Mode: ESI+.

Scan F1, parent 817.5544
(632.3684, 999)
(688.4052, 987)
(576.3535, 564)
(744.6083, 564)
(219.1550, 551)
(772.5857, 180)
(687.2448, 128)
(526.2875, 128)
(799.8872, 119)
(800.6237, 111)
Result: Ion formula probably C48H73N4O7+. This ion alone may not settle the call. Eluted at 3343 s.

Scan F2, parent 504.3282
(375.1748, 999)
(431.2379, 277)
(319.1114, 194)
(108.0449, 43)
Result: C29H47NO4P+; most likely C29H43O4P as [M+NH4]+. No structure assigned. (p = 0.73). Eluted at 3326 s.
Chance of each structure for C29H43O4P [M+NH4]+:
  0.37 CC(C)(C)c1cc2c(c(C(C)(C)C)c1)OP(=O)(O)Oc1c(cc(C(C)(C)C)cc1C(C)(C)C)C2
  0.63 something else
Assigned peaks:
  319.1114 C17H20O4P+
  375.1748 C21H28O4P+
  431.2379 C25H36O4P+ (loss of C4H11N)

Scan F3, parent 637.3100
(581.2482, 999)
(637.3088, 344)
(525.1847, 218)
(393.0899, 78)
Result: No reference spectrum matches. Formula candidates: C29H49O15+ (score 0.39, explains 100%); C27H50NaO15+ (score 0.10, explains 100%); C33H49O10S+ (score 0.08, explains 100%). Precursor loses C4H8 to 581.2482. Eluted at 3301 s.

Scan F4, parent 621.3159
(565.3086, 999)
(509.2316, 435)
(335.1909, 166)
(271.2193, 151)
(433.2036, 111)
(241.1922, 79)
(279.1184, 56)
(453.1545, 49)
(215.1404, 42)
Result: Ion formula C33H51O7P2+; adduct and structure open. This scan alone may not settle the call. Some main peaks are unassigned, so the spectrum may be mixed. Eluted at 3334 s.

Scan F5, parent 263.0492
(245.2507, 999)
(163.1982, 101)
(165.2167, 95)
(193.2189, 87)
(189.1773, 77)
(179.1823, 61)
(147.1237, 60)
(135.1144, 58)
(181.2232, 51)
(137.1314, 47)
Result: Ion formula probably C13H12O4P+. This scan alone may not settle the call. Some main peaks are unassigned, so the spectrum may be mixed. Eluted at 3329 s.

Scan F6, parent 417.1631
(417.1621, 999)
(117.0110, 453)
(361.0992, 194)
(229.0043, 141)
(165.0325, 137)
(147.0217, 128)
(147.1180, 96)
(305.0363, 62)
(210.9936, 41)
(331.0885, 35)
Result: Tentatively CC(C)(C)c1ccc(OP2OCC3(COP(O)OC3)CO2)c(C(C)(C)C)c1 or a related isomer (C19H30O6P2, [M+H]+). (p = 0.52). Eluted at 3340 s.
Chance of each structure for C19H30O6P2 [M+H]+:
  0.35 CC(C)(C)c1ccc(OP2OCC3(COP(O)OC3)CO2)c(C(C)(C)C)c1
  0.03 CC(C)(C)c1cccc(C(C)(C)C)c1OP1OCC2(COP(O)OC2)CO1 (in silico)
  0.62 something else
Assigned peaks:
  147.0217 C5H8O3P+
  147.1180 C11H15+
  210.9936 C5H9O5P2+
  229.0043 C5H11O6P2+
  305.0363 C11H15O6P2+
  331.0885 C14H21O5P2+ (loss of C5H10O)
  361.0992 C15H23O6P2+ (loss of C4H8)
  417.1621 C19H31O6P2+ precursor

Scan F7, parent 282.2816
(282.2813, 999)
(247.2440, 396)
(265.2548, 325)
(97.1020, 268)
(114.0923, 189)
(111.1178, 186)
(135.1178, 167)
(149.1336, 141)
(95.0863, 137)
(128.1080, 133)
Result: A weak lead: FA 18:1 amide, C18H35NO, [M+H]+. (p = 0.53). Eluted at 3324 s.
Assigned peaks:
  95.0863 C7H11+
  97.1020 C7H13+
  111.1178 C8H15+
  114.0923 C6H12NO+
  128.1080 C7H14NO+
  135.1178 C10H15+
  149.1336 C11H17+
  247.2440 C18H31+ (loss of H2O + NH3)
  265.2548 C18H33O+ (loss of NH3)
  282.2813 C18H36NO+ precursor

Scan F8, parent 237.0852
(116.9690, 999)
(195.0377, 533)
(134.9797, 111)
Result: Reads as calcium adduct ion (CaC8H21O3S+). (p = 0.93). Eluted at 3348 s.

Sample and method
Sample origin: Mus musculus
Mass spectrometer: LTQ Orbitrap Velos
Study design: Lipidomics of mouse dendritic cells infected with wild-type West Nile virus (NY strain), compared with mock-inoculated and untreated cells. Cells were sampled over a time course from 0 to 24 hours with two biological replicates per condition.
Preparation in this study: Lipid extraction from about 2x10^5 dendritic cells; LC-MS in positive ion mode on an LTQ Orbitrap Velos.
Sample: time: 0 h; material: dendritic cells; treatment: untreated; method: lipidomics, positive mode, LTQ Orbitrap Velos
Title: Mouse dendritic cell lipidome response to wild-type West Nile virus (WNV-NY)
Tags: omics, proteomics, West Nile virus
